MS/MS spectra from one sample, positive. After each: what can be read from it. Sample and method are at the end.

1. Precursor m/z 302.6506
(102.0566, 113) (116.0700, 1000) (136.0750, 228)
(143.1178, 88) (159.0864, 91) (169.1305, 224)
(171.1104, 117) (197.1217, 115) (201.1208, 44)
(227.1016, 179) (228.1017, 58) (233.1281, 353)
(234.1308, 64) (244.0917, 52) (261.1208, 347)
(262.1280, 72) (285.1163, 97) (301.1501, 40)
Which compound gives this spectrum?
Fragments with one fitting formula: 102.0566 C4H8NO2+. No confident formula. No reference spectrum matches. Elutes at 143 s.

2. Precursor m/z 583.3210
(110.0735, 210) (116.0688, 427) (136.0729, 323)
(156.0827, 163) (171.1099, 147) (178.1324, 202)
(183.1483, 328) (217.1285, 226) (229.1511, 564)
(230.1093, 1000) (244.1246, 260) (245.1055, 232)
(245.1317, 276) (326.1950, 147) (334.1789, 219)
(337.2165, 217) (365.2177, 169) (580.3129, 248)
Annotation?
Fragments with one fitting formula: 116.0688 C5H10NO2+. No confident formula. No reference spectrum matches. Elutes at 198 s.

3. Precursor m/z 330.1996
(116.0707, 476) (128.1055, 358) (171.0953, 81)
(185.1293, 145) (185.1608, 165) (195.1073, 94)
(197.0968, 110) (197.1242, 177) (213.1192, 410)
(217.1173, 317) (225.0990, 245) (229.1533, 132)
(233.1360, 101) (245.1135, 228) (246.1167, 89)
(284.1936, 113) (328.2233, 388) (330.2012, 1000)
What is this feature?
Ion formula probably C15H28N3O5+. This scan alone may not settle the call. Estimated probability 0.75. Elutes at 158 s.
Fragment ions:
- 116.0707 C5H10NO2+
- 128.1055 C7H14NO+
- 185.1293 C9H17N2O2+ loss of C6H11NO3
- 197.0968 C14H13O+ loss of CH15N3O4
- 217.1173 C9H17N2O4+ loss of C6H11NO
- 229.1533 C11H21N2O3+ loss of C4H7NO2
- 233.1360 C11H21O5+ loss of C4H7N3
- 245.1135 C10H17N2O5+ loss of C5H11N
- 284.1936 C14H26N3O3+ loss of CH2O2
- 330.2012 C15H28N3O5+ precursor

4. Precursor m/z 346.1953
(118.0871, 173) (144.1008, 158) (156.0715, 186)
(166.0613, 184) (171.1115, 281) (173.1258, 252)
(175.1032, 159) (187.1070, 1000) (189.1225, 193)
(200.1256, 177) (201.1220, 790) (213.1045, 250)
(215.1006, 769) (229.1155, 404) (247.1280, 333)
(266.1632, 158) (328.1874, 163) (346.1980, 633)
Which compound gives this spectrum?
Ion formula probably C15H28N3O6+. Estimated probability 0.61. Elutes at 135 s.
Fragment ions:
- 118.0871 C5H12NO2+
- 144.1008 C7H14NO2+
- 166.0613 C7H8N3O2+ loss of C8H20O4
- 171.1115 C8H15N2O2+ loss of C7H13NO4
- 187.1070 C8H15N2O3+ loss of C7H13NO3
- 189.1225 C8H17N2O3+ loss of C7H11NO3
- 200.1256 C10H18NO3+ loss of C5H10N2O3
- 201.1220 C9H17N2O3+ loss of C6H11NO3
- 213.1045 C13H13N2O+ loss of C2H15NO5
- 215.1006 C9H15N2O4+ loss of C6H13NO2
- 229.1155 C10H17N2O4+ loss of C5H11NO2
- 247.1280 C10H19N2O5+ loss of C5H9NO
- 328.1874 C15H26N3O5+ loss of H2O
- 346.1980 C15H28N3O6+ precursor
Ranked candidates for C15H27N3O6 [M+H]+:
- 0.14 Leu-Asp-Val, CC(C)CC(N)C(=O)NC(CC(=O)O)C(=O)NC(C(=O)O)C(C)C
- 0.04 Ile-Asp-Val, CCC(C)C(N)C(=O)NC(CC(=O)O)C(=O)NC(C(=O)O)C(C)C
- 0.04 Val-Asp-Ile, CCC(C)C(NC(=O)C(CC(=O)O)NC(=O)C(N)C(C)C)C(=O)O
- 0.04 Val-Asp-Leu, CC(C)CC(NC(=O)C(CC(=O)O)NC(=O)C(N)C(C)C)C(=O)O
- 0.74 not listed

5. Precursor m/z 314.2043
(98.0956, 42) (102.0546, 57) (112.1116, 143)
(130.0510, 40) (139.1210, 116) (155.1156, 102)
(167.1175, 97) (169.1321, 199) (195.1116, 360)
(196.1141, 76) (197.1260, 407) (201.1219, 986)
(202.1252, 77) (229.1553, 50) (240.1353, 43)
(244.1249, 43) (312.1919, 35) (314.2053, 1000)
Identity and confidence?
C15H28N3O4+; most likely C15H27N3O4 as [M+H]+. No structure assigned. Estimated probability 0.75. Elutes at 137 s.
Fragment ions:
- 98.0956 C6H12N+
- 102.0546 C4H8NO2+
- 112.1116 C7H14N+
- 130.0510 C5H8NO3+ loss of C10H20N2O
- 139.1210 C8H15N2+ loss of C7H13NO4
- 167.1175 C9H15N2O+ loss of C6H13NO3
- 169.1321 C9H17N2O+ loss of C6H11NO3
- 195.1116 C10H15N2O2+ loss of C5H13NO2
- 197.1260 C10H17N2O2+ loss of C5H11NO2
- 201.1219 C9H17N2O3+ loss of C6H11NO
- 229.1553 C11H21N2O3+ loss of C4H7NO
- 240.1353 C11H18N3O3+ loss of C4H10O
- 314.2053 C15H28N3O4+ precursor

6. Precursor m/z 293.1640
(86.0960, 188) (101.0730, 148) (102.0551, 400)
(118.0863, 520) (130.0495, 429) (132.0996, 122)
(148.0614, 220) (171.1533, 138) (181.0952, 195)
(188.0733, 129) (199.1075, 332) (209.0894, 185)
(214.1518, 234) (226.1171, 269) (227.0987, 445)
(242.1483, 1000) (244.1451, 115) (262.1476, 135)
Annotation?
Fragments with one fitting formula: 118.0863 C5H12NO2+, 102.0551 C4H8NO2+, 86.0960 C5H12N+. Often a marker: 86.0960 (leucine or isoleucine immonium); isomers are possible. No confident formula. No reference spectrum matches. Elutes at 141 s.

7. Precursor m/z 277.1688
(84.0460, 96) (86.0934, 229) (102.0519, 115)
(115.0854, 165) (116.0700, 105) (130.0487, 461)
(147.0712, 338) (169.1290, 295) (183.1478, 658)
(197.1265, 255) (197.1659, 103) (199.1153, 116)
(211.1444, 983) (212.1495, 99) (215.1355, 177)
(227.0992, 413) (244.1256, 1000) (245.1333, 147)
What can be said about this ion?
Fragments with one fitting formula: 116.0700 C5H10NO2+, 115.0854 C5H11N2O+, 84.0460 C4H6NO+. No confident formula. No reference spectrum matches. Elutes at 143 s.

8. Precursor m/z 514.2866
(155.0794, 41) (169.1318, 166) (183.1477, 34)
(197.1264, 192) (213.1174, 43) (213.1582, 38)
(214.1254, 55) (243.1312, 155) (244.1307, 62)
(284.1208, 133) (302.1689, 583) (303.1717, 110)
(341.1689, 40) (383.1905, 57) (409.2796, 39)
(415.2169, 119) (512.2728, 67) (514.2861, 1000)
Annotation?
Ion formula probably C23H40N5O8+. Estimated probability 0.69. Elutes at 141 s.
Fragment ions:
- 183.1477 C10H19N2O+
- 213.1174 C5H17N4O5+
- 213.1582 C11H21N2O2+
- 383.1905 C17H27N4O6+ loss of C6H13NO2
- 409.2796 C21H37N4O4+ loss of C2H3NO4
- 415.2169 C18H31N4O7+ loss of C5H9NO
- 514.2861 C23H40N5O8+ precursor

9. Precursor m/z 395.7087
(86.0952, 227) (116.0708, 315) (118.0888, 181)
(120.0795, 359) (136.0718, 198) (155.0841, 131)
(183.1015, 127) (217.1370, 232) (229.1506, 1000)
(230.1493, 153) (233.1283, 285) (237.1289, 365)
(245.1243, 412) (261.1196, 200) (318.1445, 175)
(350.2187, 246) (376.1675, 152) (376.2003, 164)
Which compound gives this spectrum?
Fragments with one fitting formula: 116.0708 C5H10NO2+, 86.0952 C5H12N+. Often a marker: 86.0952 (leucine or isoleucine immonium); isomers are possible. No confident formula. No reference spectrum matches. Elutes at 203 s.

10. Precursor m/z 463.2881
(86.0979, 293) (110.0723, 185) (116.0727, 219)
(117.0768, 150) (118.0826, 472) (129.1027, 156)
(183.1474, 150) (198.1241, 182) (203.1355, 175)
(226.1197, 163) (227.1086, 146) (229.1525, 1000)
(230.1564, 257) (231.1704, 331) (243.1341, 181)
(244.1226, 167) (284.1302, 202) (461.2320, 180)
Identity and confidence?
Ion formula probably C22H40N4NaO5+. Another ion of the same compound would help confirm this. Estimated probability 0.74. Elutes at 180 s.
Fragment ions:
- 86.0979 C5H12N+
- 129.1027 C6H13N2O+

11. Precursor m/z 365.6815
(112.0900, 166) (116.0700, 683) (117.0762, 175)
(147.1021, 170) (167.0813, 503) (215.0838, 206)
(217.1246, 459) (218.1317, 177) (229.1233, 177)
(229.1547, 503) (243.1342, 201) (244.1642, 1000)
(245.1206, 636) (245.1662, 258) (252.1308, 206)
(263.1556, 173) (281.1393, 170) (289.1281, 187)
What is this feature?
Fragments with one fitting formula: 116.0700 C5H10NO2+. No confident formula. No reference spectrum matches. Elutes at 176 s.

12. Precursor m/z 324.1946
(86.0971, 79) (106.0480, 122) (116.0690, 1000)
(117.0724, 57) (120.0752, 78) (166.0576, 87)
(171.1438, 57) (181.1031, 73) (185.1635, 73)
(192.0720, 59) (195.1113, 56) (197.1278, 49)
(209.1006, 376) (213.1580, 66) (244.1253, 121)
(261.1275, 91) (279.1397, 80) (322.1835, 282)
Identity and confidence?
Fragments with one fitting formula: 116.0690 C5H10NO2+, 106.0480 C3H8NO3+, 86.0971 C5H12N+. Candidate ion formulas, none certain: C13H30N3O4S+ (88% of fragment height). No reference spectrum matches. Elutes at 167 s.

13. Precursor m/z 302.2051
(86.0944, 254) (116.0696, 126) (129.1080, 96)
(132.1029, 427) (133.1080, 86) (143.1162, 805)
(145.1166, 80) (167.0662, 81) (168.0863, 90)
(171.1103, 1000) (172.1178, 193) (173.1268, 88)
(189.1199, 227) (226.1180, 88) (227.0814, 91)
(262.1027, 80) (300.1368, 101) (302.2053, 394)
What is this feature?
C14H28N3O4+; most likely C14H27N3O4 as [M+H]+. No structure assigned. This scan alone may not settle the call. Estimated probability 0.92. Elutes at 151 s.
Fragment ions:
- 86.0944 C5H12N+
- 116.0696 C5H10NO2+ loss of C9H18N2O2
- 132.1029 C6H14NO2+ loss of C8H14N2O2
- 143.1162 C7H15N2O+ loss of C7H13NO3
- 173.1268 C8H17N2O2+ loss of C6H11NO2
- 302.2053 C14H28N3O4+ precursor
Ranked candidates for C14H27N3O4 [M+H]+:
- 0.06 Gly-Leu-Ile, CCC(C)C(NC(=O)C(CC(C)C)NC(=O)CN)C(=O)O
- 0.05 Gly-Leu-Leu, CC(C)CC(NC(=O)C(CC(C)C)NC(=O)CN)C(=O)O
- 0.04 CC(C)CC(N)C(=O)NCC(=O)NC(CC(C)C)C(=O)O
- 0.04 Gly-Ile-Leu, CCC(C)C(NC(=O)CN)C(=O)NC(CC(C)C)C(=O)O
- 0.04 Gly-Ile-Ile, CCC(C)C(NC(=O)C(NC(=O)CN)C(C)CC)C(=O)O
- 0.77 not listed

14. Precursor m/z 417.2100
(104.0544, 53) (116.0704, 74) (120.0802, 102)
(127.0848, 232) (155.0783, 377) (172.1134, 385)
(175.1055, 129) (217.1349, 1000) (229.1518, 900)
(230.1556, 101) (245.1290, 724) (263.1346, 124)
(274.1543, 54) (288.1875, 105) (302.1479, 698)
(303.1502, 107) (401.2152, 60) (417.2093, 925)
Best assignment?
C21H29N4O5+; most likely C21H28N4O5 as [M+H]+. No structure assigned. Estimated probability 0.86. Elutes at 153 s.
Fragment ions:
- 116.0704 C5H10NO2+
- 120.0802 C8H10N+
- 127.0848 C6H11N2O+
- 172.1134 C12H14N+
- 175.1055 C7H15N2O3+
- 217.1349 C13H17N2O+
- 229.1518 C11H21N2O3+ loss of C10H8N2O2
- 245.1290 C14H17N2O2+ loss of C7H12N2O3
- 263.1346 C9H19N4O5+ loss of C12H10
- 274.1543 C15H20N3O2+ loss of C6H9NO3
- 302.1479 C16H20N3O3+ loss of C5H9NO2
- 417.2093 C21H29N4O5+ precursor
Ranked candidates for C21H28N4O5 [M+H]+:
- 0.19 NCC(=O)N1CCCC1C(=O)NC(Cc1ccccc1)C(=O)N1CCCC1C(=O)O (in silico)
- 0.81 not listed

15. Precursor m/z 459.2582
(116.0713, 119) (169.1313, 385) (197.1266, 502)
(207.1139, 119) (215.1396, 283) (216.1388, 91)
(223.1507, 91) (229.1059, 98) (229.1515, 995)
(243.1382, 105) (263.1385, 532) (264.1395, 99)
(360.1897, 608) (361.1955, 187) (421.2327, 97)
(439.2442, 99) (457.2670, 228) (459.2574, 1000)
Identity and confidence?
C24H35N4O5+; most likely C24H34N4O5 as [M+H]+. No structure assigned. Estimated probability 0.74. Elutes at 165 s.
Fragment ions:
- 116.0713 C5H10NO2+
- 169.1313 C9H17N2O+
- 197.1266 C10H17N2O2+
- 207.1139 C11H15N2O2+
- 215.1396 C10H19N2O3+
- 216.1388 C14H18NO+
- 243.1382 C16H19O2+
- 263.1385 C14H19N2O3+ loss of C10H16N2O2
- 360.1897 C19H26N3O4+ loss of C5H9NO
- 459.2574 C24H35N4O5+ precursor

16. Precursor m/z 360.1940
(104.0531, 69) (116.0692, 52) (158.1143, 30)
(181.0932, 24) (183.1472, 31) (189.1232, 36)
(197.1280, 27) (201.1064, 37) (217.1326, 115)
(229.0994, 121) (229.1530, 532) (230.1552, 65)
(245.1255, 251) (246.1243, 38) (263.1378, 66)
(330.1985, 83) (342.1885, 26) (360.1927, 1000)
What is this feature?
C16H30N3O4S+; most likely C16H29N3O4S as [M+H]+. No structure assigned. Estimated probability 0.88. Elutes at 145 s.
Fragment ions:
- 104.0531 C4H10NS+
- 116.0692 C5H10NO2+
- 183.1472 C10H19N2O+ loss of C6H11NO3S
- 189.1232 C8H17N2O3+ loss of C8H13NOS
- 197.1280 C10H17N2O2+ loss of C6H13NO2S
- 201.1064 C9H17N2OS+ loss of C7H13NO3
- 217.1326 C13H17N2O+ loss of C3H13NO3S
- 229.0994 C10H17N2O2S+ loss of C6H13NO2
- 229.1530 C11H21N2O3+ loss of C5H9NOS
- 245.1255 C14H17N2O2+ loss of C2H13NO2S
- 263.1378 C14H19N2O3+ loss of C2H11NOS
- 360.1927 C16H30N3O4S+ precursor
Ranked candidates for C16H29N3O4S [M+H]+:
- 0.26 Met-Pro-Ile, CCC(C)C(NC(=O)C1CCCN1C(=O)C(N)CCSC)C(=O)O
- 0.21 Met-Pro-Leu, CSCCC(N)C(=O)N1CCCC1C(=O)NC(CC(C)C)C(=O)O
- 0.53 not listed

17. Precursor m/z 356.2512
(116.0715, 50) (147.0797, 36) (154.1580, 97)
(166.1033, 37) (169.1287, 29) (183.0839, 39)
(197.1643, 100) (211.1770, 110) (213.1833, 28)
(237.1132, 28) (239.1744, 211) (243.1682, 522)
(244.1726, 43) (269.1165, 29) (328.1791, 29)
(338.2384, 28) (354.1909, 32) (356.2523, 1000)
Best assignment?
Ion formula probably C18H34N3O4+. Likely class: Carboxylic acids and derivatives. This scan alone may not settle the call. Estimated probability 0.86. Elutes at 198 s.
Fragment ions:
- 116.0715 C5H10NO2+
- 147.0797 C10H11O+
- 154.1580 C10H20N+
- 197.1643 C11H21N2O+ loss of C7H13NO3
- 239.1744 C13H23N2O2+ loss of C5H11NO2
- 243.1682 C12H23N2O3+ loss of C6H11NO
- 356.2523 C18H34N3O4+ precursor

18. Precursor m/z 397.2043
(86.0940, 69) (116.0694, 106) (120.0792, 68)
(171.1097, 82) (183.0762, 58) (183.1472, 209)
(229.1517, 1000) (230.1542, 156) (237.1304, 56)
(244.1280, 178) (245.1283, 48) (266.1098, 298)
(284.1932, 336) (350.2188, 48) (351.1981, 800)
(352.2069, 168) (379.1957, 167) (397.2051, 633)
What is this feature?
C18H29N4O6+; most likely C18H28N4O6 as [M+H]+. No structure assigned. Estimated probability 0.84. Elutes at 148 s.
Fragment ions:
- 116.0694 C5H10NO2+
- 120.0792 C8H10N+
- 183.0762 C8H11N2O3+
- 183.1472 C10H19N2O+
- 229.1517 C11H21N2O3+ loss of C7H8N2O3
- 237.1304 C10H21O6+ loss of C8H8N4
- 244.1280 C10H18N3O4+ loss of C8H11NO2
- 245.1283 C14H17N2O2+ loss of C4H12N2O4
- 284.1932 C14H26N3O3+ loss of C4H3NO3
- 351.1981 C17H27N4O4+ loss of CH2O2
- 379.1957 C18H27N4O5+ loss of H2O
- 397.2051 C18H29N4O6+ precursor
Ranked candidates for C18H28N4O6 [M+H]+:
- 0.06 CCC(C)C(NC(=O)C1CCCN1C(=O)CNC(=O)C1CCC(=O)N1)C(=O)O (in silico)
- 0.04 CC(C)CC(NC(=O)C1CCCN1C(=O)CNC(=O)C1CCC(=O)N1)C(=O)O (in silico)
- 0.90 not listed

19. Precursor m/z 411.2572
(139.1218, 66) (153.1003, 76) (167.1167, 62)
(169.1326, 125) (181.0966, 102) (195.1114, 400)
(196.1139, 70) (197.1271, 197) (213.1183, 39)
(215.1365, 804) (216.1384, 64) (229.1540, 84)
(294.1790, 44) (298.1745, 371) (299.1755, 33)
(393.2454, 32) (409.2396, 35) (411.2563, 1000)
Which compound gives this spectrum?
C20H35N4O5+; most likely C20H34N4O5 as [M+H]+. No structure assigned. Estimated probability 0.90. Elutes at 152 s.
Fragment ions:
- 139.1218 C8H15N2+
- 153.1003 C8H13N2O+
- 167.1167 C9H15N2O+
- 169.1326 C9H17N2O+
- 181.0966 C9H13N2O2+
- 195.1114 C10H15N2O2+
- 197.1271 C10H17N2O2+
- 213.1183 C5H17N4O5+ loss of C15H18
- 215.1365 C10H19N2O3+ loss of C10H16N2O2
- 229.1540 C11H21N2O3+ loss of C9H14N2O2
- 294.1790 C15H24N3O3+ loss of C5H11NO2
- 298.1745 C14H24N3O4+ loss of C6H11NO
- 411.2563 C20H35N4O5+ precursor

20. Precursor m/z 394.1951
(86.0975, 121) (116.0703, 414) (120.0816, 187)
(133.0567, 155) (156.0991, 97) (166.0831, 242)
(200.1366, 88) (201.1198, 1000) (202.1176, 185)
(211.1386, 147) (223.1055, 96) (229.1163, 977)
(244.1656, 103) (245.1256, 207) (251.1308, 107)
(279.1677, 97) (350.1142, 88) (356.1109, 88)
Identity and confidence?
C19H28N3O6+; most likely C19H27N3O6 as [M+H]+. No structure assigned. This scan alone may not settle the call. Estimated probability 0.74. Elutes at 169 s.
Fragment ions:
- 86.0975 C5H12N+
- 116.0703 C5H10NO2+
- 120.0816 C8H10N+
- 166.0831 C4H12N3O4+
- 202.1176 C8H16N3O3+ loss of C11H12O3
- 223.1055 C11H15N2O3+ loss of C8H13NO3
- 229.1163 C10H17N2O4+ loss of C9H11NO2
- 244.1656 C11H22N3O3+ loss of C8H6O3
Ranked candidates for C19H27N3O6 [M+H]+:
- 0.07 Asp-Leu-Phe, CC(C)CC(NC(=O)C(N)CC(=O)O)C(=O)NC(Cc1ccccc1)C(=O)O
- 0.07 Glu-Val-Phe, CC(C)C(NC(=O)C(N)CCC(=O)O)C(=O)NC(Cc1ccccc1)C(=O)O
- 0.05 Asp-Ile-Phe, CCC(C)C(NC(=O)C(N)CC(=O)O)C(=O)NC(Cc1ccccc1)C(=O)O
- 0.81 not listed

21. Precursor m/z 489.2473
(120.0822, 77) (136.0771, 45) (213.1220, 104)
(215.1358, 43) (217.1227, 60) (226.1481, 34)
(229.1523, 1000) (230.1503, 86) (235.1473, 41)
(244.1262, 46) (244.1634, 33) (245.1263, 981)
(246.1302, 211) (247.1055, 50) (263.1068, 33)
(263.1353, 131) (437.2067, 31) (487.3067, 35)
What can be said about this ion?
Ion formula probably C28H33N4O4+. Estimated probability 0.56. Elutes at 170 s.
Fragment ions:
- 120.0822 C8H10N+
- 136.0771 C8H10NO+
- 213.1220 C10H17N2O3+
- 217.1227 C14H17O2+
- 229.1523 C11H21N2O3+
- 230.1503 C10H20N3O3+
- 235.1473 C18H19+
- 244.1262 C10H18N3O4+
- 247.1055 C13H15N2O3+

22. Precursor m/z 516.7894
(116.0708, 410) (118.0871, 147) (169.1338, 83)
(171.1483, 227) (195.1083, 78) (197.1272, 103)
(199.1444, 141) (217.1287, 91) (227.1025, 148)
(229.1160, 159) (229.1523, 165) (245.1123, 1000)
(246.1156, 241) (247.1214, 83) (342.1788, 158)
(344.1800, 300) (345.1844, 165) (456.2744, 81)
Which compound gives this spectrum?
Fragments with one fitting formula: 118.0871 C5H12NO2+, 116.0708 C5H10NO2+. No confident formula. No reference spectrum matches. Elutes at 202 s.

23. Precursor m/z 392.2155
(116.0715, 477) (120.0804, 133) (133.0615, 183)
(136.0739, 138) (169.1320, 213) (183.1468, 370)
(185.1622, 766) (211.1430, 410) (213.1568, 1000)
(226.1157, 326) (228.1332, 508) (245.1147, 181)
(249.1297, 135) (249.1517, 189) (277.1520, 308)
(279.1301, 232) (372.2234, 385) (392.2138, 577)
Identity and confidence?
C20H30N3O5+; most likely C20H29N3O5 as [M+H]+. No structure assigned. Estimated probability 0.92. Elutes at 134 s.
Fragment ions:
- 116.0715 C5H10NO2+
- 120.0804 C8H10N+
- 133.0615 C4H9N2O3+
- 136.0739 C8H10NO+
- 169.1320 C9H17N2O+
- 183.1468 C10H19N2O+
- 211.1430 C11H19N2O2+ loss of C9H11NO3
- 226.1157 C10H16N3O3+ loss of C10H14O2
- 228.1332 C10H18N3O3+ loss of C10H12O2
- 249.1297 C18H17O+ loss of C2H13N3O4
- 277.1520 C15H21N2O3+ loss of C5H9NO2
- 392.2138 C20H30N3O5+ precursor

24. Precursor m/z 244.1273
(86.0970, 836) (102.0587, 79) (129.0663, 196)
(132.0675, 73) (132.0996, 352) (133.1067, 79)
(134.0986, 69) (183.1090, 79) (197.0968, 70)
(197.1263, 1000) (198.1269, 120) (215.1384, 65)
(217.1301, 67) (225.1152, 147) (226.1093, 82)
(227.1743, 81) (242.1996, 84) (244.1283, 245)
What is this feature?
Ion formula probably C10H18N3O4+. This scan alone may not settle the call. Elutes at 135 s.

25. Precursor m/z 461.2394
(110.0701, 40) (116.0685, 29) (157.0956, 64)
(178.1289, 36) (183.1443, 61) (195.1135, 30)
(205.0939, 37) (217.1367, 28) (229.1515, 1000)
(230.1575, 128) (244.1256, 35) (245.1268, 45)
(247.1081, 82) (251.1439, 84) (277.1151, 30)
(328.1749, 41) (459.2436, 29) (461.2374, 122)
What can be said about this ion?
C20H37N4O6S+; most likely C20H36N4O6S as [M+H]+. No structure assigned. Likely class: Carboxylic acids and derivatives. This scan alone may not settle the call. Estimated probability 0.83. Elutes at 155 s.
Fragment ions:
- 110.0701 C5H8N3+
- 157.0956 C7H13N2O2+
- 461.2374 C20H37N4O6S+ precursor
Ranked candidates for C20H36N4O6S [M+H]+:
- 0.09 CCC(C)C(NC(=O)C1CCCN1C(=O)C(CCSC)NC(=O)C(N)C(C)O)C(=O)O (in silico)
- 0.04 CSCCC(NC(=O)C(N)C(C)O)C(=O)N1CCCC1C(=O)NC(CC(C)C)C(=O)O (in silico)
- 0.87 not listed

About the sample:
Organism or sample type: Staphylococcus capitis
Instrument: maXis
Sample metadata: medium: Tryptic Soy Broth; extract: methanol; setting: healthy human skin isolate; material: bacterial culture supernatant extract
Title: Staphylococcus healthy skin isolates
